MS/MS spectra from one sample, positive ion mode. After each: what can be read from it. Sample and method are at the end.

{"spectrum": 1, "precursor": 313.3219, "msms": [[211.204, 5, "C14H27O+"], [268.264, 100, "C17H34NO+ (loss of C2H7N)"], [269.267, 15], [313.322, 12, "C19H41N2O+ precursor"]]}
Result: Likely N-[3-(dimethylamino)propyl]tetradecanamide, CCCCCCCCCCCCCC(=O)NCCCN(C)C or a close isomer (C19H40N2O, [M+H]+). It comes off at 6.7 min.
Structure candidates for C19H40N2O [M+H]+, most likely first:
N-[3-(dimethylamino)propyl]tetradecanamide, CCCCCCCCCCCCCC(=O)NCCCN(C)C (81%)
other (19%)

{"spectrum": 2, "precursor": 512.4174, "msms": [[113.133, 9, "C8H17+"], [117.090, 8, "C6H13O2+"], [133.087, 100, "C6H13O3+"], [134.089, 6], [151.098, 4, "C6H15O4+"], [169.196, 24, "C12H25+"], [177.112, 75, "C8H17O4+"], [178.115, 8], [195.122, 7, "C8H19O5+"], [213.222, 19, "C14H29O+"], [221.139, 14, "C10H21O5+"], [239.148, 8, "C10H23O6+"], [257.248, 22, "C16H33O2+"], [267.171, 18], [283.175, 9, "C12H27O7+"], [289.185, 5], [301.274, 17], [327.201, 32, "C14H31O8+"], [328.207, 4], [451.361, 4, "C24H51O7+ (loss of C2H7NO)"], [495.390, 30, "C26H55O8+ (loss of NH3)"], [496.394, 9]]}
Result: Tentatively Dodecylheptaglycol, CCCCCCCCCCCCOCCOCCOCCOCCOCCOCCOCCO or a related isomer (C26H54O8, [M+NH4]+). It comes off at 8.5 min.
Structure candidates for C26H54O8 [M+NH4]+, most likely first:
Dodecylheptaglycol, CCCCCCCCCCCCOCCOCCOCCOCCOCCOCCOCCO (64%)
other (36%)

{"spectrum": 3, "precursor": 398.3635, "msms": [[309.279, 100, "C20H37O2+ (loss of C4H11NO)"], [310.283, 24], [398.363, 12, "C24H48NO3+ precursor"]]}
Result: Tentatively CCCCCCCCC=CCCCCCCCC(=O)OCC[N+](C)(C)CCO or a related isomer (C24H48NO3, [M]+). It comes off at 8.0 min.
Structure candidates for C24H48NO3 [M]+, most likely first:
CCCCCCCCC=CCCCCCCCC(=O)OCC[N+](C)(C)CCO (58%)
other (42%)

{"spectrum": 4, "precursor": 579.2642, "msms": [[101.059, 5, "C5H9O2+"], [111.045, 19, "C6H7O2+"], [129.056, 7, "C6H9O3+"], [155.071, 79, "C8H11O3+"], [156.074, 11], [173.082, 100, "C8H13O4+"], [174.084, 11], [199.095, 6, "C10H15O4+"], [217.107, 89, "C10H17O5+"], [218.111, 10], [261.136, 8, "C12H21O6+"], [271.064, 5, "C8H15O10+"], [327.142, 4, "C16H23O7+"], [389.182, 19, "C18H29O9+"], [390.183, 9], [433.207, 28, "C20H33O10+"], [434.204, 8], [561.249, 4, "C26H41O13+ (loss of H2O)"]]}
Result: C26H43O14+; most likely C26H42O14 as [M+H]+. No structure assigned. It comes off at 5.3 min.
Structure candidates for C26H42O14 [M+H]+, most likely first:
O=C(O)CCCCC(=O)OCCOCCOC(=O)CCCCC(=O)OCCOCCOC(=O)CCCCC(=O)O (in silico) (18%)
other (82%)

{"spectrum": 5, "precursor": 344.3176, "msms": [[255.232, 100, "C16H31O2+ (loss of C4H11NO)"], [256.236, 14], [282.279, 55, "C18H36NO+ (loss of C2H6O2)"], [283.282, 13], [326.304, 9, "C20H40NO2+ (loss of H2O)"], [344.317, 6, "C20H42NO3+ precursor"]]}
Result: Best ion formula, uncertain: C20H42NO3+. It comes off at 7.2 min.

{"spectrum": 6, "precursor": 672.5250, "msms": [[111.117, 7, "C8H15+"], [117.091, 11, "C6H13O2+"], [127.148, 8, "C9H19+"], [133.087, 100, "C6H13O3+"], [134.090, 7], [141.164, 10, "C10H21+"], [155.179, 7, "C11H23+"], [177.112, 82, "C8H17O4+"], [178.114, 12], [197.225, 16, "C14H29+"], [221.139, 19, "C10H21O5+"], [241.252, 10, "C16H33O+"], [265.162, 11, "C12H25O6+"], [285.279, 26, "C18H37O2+"], [309.187, 6], [329.305, 14, "C20H41O3+"], [415.254, 6, "C18H39O10+"], [459.280, 15, "C20H43O11+"], [655.499, 35, "C34H71O11+ (loss of NH3)"], [656.501, 15], [657.506, 6], [672.526, 33, "C34H74NO11+ precursor"]]}
Result: Tentatively CCCCCCCCCCCCCCOCCOCCOCCOCCOCCOCCOCCOCCOCCOCCO or a related isomer (C34H70O11, [M+NH4]+). It comes off at 9.3 min.
Structure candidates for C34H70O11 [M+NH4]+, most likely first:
CCCCCCCCCCCCCCOCCOCCOCCOCCOCCOCCOCCOCCOCCOCCO (52%)
other (48%)

{"spectrum": 7, "precursor": 370.3325, "msms": [[281.248, 100, "C18H33O2+ (loss of C4H11NO)"], [282.251, 17], [282.278, 23, "C18H36NO+ (loss of C4H8O2)"], [283.261, 4, "C18H35O2+ (loss of C4H9NO)"], [370.330, 8, "C22H44NO3+ precursor"]]}
Result: C22H44NO3+; most likely C22H44NO3 as [M]+. No structure assigned. It comes off at 7.4 min.
Structure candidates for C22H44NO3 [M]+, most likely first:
CCCCCCC=CCCCCCCCC(=O)OCC[N+](C)(C)CCO (in silico) (19%)
other (81%)

{"spectrum": 8, "precursor": 468.4413, "msms": [[102.091, 10, "C5H12NO+"], [184.169, 5, "C11H22NO+"], [311.295, 63, "C20H39O2+"], [312.296, 14], [328.320, 21, "C20H42NO2+"], [329.325, 4], [368.351, 100, "C23H46NO2+"], [369.355, 30], [370.363, 4], [468.440, 44, "C29H58NO3+ precursor"]]}
Result: Tentatively CCCCCCCCCCCCCCCCCC(=O)OCCN1C(C)(C)CC(O)CC1(C)C or a related isomer (C29H57NO3, [M+H]+). Class: Fatty Acyls. It comes off at 8.7 min.
Structure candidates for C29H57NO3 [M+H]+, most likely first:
CCCCCCCCCCCCCCCCCC(=O)OCCN1C(C)(C)CC(O)CC1(C)C (63%)
other (37%)

{"spectrum": 9, "precursor": 300.2903, "msms": [[104.071, 18, "C4H10NO2+"], [105.078, 5], [155.085, 7], [197.137, 5], [253.197, 4], [300.290, 100, "C18H38NO2+ precursor"]]}
Result: Best ion formula, uncertain: C18H38NO2+. It comes off at 7.1 min.

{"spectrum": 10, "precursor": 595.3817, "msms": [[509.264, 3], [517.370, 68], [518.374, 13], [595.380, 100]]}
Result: Composition C31H56NaO9+; not identified further. Another ion of the same compound would help confirm this. It comes off at 8.2 min.

{"spectrum": 11, "precursor": 427.3899, "msms": [[311.295, 53, "C20H39O2+"], [324.326, 100, "C21H42NO+"], [325.329, 20]]}
Result: Tentatively carboxymethyl-dimethyl-[3-(octadecanoylamino)propyl]azanium, CCCCCCCCCCCCCCCCCC(=O)NCCC[N+](C)(C)CC(=O)[O-] or a related isomer (C25H50N2O3, [M+H]+). It comes off at 8.3 min.
Structure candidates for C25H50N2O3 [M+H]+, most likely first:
carboxymethyl-dimethyl-[3-(octadecanoylamino)propyl]azanium, CCCCCCCCCCCCCCCCCC(=O)NCCC[N+](C)(C)CC(=O)[O-] (53%)
other (47%)

{"spectrum": 12, "precursor": 430.3894, "msms": [[311.295, 100, "C20H39O2+"], [312.298, 21], [324.326, 12, "C21H42NO+"], [325.328, 12], [430.389, 9, "C25H52NO4+ precursor"]]}
Result: Tentatively bis(2-hydroxyethyl)-methyl-(2-octadecanoyloxyethyl)azanium, CCCCCCCCCCCCCCCCCC(=O)OCC[N+](C)(CCO)CCO or a related isomer (C25H52NO4, [M]+). It comes off at 8.4 min.
Structure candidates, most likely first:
bis(2-hydroxyethyl)-methyl-(2-octadecanoyloxyethyl)azanium, CCCCCCCCCCCCCCCCCC(=O)OCC[N+](C)(CCO)CCO as [M]+ (61%)
2-(2-prop-2-enoxyethoxy)ethyl octadecanoate, C=CCOCCOCCOC(=O)CCCCCCCCCCCCCCCCC as [M+NH4]+ (4%)
2-[2-[2-(methylamino)ethoxy]ethoxy]ethyl octadecanoate, CCCCCCCCCCCCCCCCCC(=O)OCCOCCOCCNC as [M+H]+ (3%)
other (32%)

{"spectrum": 13, "precursor": 344.3163, "msms": [[255.233, 100, "C16H31O2+ (loss of C4H11NO)"], [256.236, 18], [257.241, 4], [282.279, 16, "C18H36NO+ (loss of C2H6O2)"], [283.282, 5]]}
Result: Best ion formula, uncertain: C20H42NO3+. It comes off at 7.2 min.

{"spectrum": 14, "precursor": 716.5513, "msms": [[117.090, 9, "C6H13O2+"], [127.151, 10], [131.072, 7], [133.086, 100, "C6H13O3+"], [134.090, 10], [155.179, 6, "C11H23+"], [161.117, 8, "C8H17O3+"], [177.112, 57, "C8H17O4+"], [197.226, 12, "C14H29+"], [198.228, 8], [221.141, 19], [241.255, 13, "C16H33O+"], [265.167, 8], [285.277, 24, "C18H37O2+"], [286.281, 8], [309.189, 12, "C14H29O7+"], [329.307, 12, "C20H41O3+"], [503.312, 7], [699.526, 26, "C36H75O12+ (loss of NH3)"], [700.529, 11], [713.440, 8], [716.551, 29, "C36H78NO12+ precursor"]]}
Result: C36H78NO12+; most likely C36H74O12 as [M+NH4]+. No structure assigned. It comes off at 9.3 min.
Structure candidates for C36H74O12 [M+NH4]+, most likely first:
CCCCCCCCCCCCCCOCCOCCOCCOCCOCCOCCOCCOCCOCCOCCOCCO (43%)
other (57%)

{"spectrum": 15, "precursor": 556.4423, "msms": [[113.132, 5, "C8H17+"], [117.091, 8, "C6H13O2+"], [133.086, 100, "C6H13O3+"], [134.090, 10], [169.196, 31, "C12H25+"], [177.113, 71, "C8H17O4+"], [178.115, 7], [213.222, 14, "C14H29O+"], [214.223, 4], [221.138, 20, "C10H21O5+"], [239.150, 5, "C10H23O6+"], [257.249, 26, "C16H33O2+"], [258.252, 9], [265.165, 5, "C12H25O6+"], [283.175, 6, "C12H27O7+"], [289.184, 7], [301.276, 11], [327.200, 7, "C14H31O8+"], [371.228, 23, "C16H35O9+"], [539.414, 28, "C28H59O9+ (loss of NH3)"], [540.421, 11], [556.439, 8, "C28H62NO9+ precursor"]]}
Result: Tentatively Octaethylene glycol monododecyl ether, CCCCCCCCCCCCOCCOCCOCCOCCOCCOCCOCCOCCO or a related isomer (C28H58O9, [M+NH4]+). Class: Organooxygen compounds. It comes off at 8.5 min.
Structure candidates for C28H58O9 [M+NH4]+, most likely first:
Octaethylene glycol monododecyl ether, CCCCCCCCCCCCOCCOCCOCCOCCOCCOCCOCCOCCO (60%)
other (40%)

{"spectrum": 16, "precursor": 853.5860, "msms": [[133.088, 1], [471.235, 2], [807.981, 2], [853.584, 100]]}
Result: Composition C42H86NaO15+; not identified further. Another ion of the same compound would help confirm this. It comes off at 9.2 min.

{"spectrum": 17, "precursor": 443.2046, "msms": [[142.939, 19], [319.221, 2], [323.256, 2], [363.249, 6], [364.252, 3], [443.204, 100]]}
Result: Formula candidates: C19H40O5PS2+, score 0.44. Precursor loses SO3 to 363.249. It comes off at 7.9 min.

{"spectrum": 18, "precursor": 344.3168, "msms": [[255.232, 100, "C16H31O2+ (loss of C4H11NO)"], [256.235, 15], [282.279, 27, "C18H36NO+ (loss of C2H6O2)"], [283.282, 9], [344.316, 6, "C20H42NO3+ precursor"]]}
Result: Best ion formula, uncertain: C20H42NO3+. It comes off at 7.2 min.

{"spectrum": 19, "precursor": 369.3842, "msms": [[283.260, 4], [324.326, 100, "C21H42NO+ (loss of C2H7N)"], [325.330, 23], [326.329, 7], [369.385, 31, "C23H49N2O+ precursor"]]}
Result: Likely Stearamidopropyl dimethylamine, CCCCCCCCCCCCCCCCCC(=O)NCCCN(C)C or a close isomer (C23H48N2O, [M+H]+). Class: Fatty Acyls. It comes off at 8.1 min.
Structure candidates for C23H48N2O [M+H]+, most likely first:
Stearamidopropyl dimethylamine, CCCCCCCCCCCCCCCCCC(=O)NCCCN(C)C (80%)
other (20%)

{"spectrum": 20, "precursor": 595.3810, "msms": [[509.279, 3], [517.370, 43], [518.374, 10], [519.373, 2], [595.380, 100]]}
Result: Composition C31H56NaO9+; not identified further. Another ion of the same compound would help confirm this. It comes off at 8.2 min.

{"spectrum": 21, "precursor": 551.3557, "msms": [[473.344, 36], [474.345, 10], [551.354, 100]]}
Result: Best ion formula, uncertain: C29H52NaO8+. It comes off at 8.3 min.

{"spectrum": 22, "precursor": 600.4678, "msms": [[89.061, 6, "C4H9O2+"], [117.091, 11, "C6H13O2+"], [133.086, 100, "C6H13O3+"], [134.089, 11], [135.103, 5, "C6H15O3+"], [169.196, 25, "C12H25+"], [175.094, 5, "C8H15O4+"], [177.113, 91, "C8H17O4+"], [178.117, 8], [213.221, 18, "C14H29O+"], [221.138, 19, "C10H21O5+"], [257.247, 19, "C16H33O2+"], [258.255, 6], [265.164, 7, "C12H25O6+"], [301.272, 26, "C18H37O3+"], [302.276, 6], [327.203, 5, "C14H31O8+"], [371.226, 8, "C16H35O9+"], [415.253, 21, "C18H39O10+"], [583.438, 40, "C30H63O10+ (loss of NH3)"], [584.445, 16], [600.465, 12, "C30H66NO10+ precursor"]]}
Result: Tentatively Polidocanol, CCCCCCCCCCCCOCCOCCOCCOCCOCCOCCOCCOCCOCCO or a related isomer (C30H62O10, [M+NH4]+). It comes off at 8.4 min.
Structure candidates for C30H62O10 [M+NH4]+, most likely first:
Polidocanol, CCCCCCCCCCCCOCCOCCOCCOCCOCCOCCOCCOCCOCCO (58%)
other (42%)

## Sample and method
Study organism: Homo sapiens
MS platform: maXis
Material: child mattress dust
Health: asthma
Title: Mattress Dust
MassIVE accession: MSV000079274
